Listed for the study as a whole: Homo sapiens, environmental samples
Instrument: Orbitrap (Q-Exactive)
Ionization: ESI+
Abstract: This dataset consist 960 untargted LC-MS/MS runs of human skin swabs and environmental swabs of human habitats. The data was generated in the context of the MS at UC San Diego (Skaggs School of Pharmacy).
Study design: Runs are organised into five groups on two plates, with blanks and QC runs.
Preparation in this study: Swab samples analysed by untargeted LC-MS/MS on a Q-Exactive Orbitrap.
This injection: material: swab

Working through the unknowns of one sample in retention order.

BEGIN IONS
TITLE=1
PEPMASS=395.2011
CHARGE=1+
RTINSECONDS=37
84.0458 12
86.0979 18
116.0723 16
120.0810 44 C8H10N+
129.1024 20 C6H13N2O+
132.1021 18 C6H14NO2+
136.0757 29 C8H10NO+
166.0862 26 C9H12NO2+
233.1494 19 C10H21N2O4+
235.1438 12 C13H19N2O2+
311.1600 100 C15H23N2O5+
312.1628 20
341.1704 22 C16H25N2O6+
359.1819 15 C16H27N2O7+
END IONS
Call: Likely formula C16H30N2O9 ([M+H]+, ion C16H31N2O9+). Confidence 0.70.

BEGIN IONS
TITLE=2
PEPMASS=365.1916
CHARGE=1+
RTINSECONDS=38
86.0970 15 C5H12N+
110.0717 13
116.0709 14 C5H10NO2+
122.0602 19 C7H8NO+
129.1023 13 C6H13N2O+
140.0702 25 C7H10NO2+
167.0703 14 C9H11O3+
203.1422 15
223.1553 14
235.1442 20 C13H19N2O2+
281.1494 100 C14H21N2O4+
282.1525 20
311.1598 15 C15H23N2O5+
329.1707 23 C15H25N2O6+
END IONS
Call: Likely formula C15H28N2O8 ([M+H]+, ion C15H29N2O8+). Confidence 0.77.

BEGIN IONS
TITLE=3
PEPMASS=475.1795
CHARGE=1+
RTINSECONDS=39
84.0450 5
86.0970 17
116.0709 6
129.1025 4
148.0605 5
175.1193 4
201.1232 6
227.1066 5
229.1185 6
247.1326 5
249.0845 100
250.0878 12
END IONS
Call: Low-mass fragments fit 116.0709 C5H10NO2+, 86.0970 C5H12N+, 84.0450 C4H6NO+. Commonly read as 86.0970 (leucine or isoleucine immonium), though other structures fit.
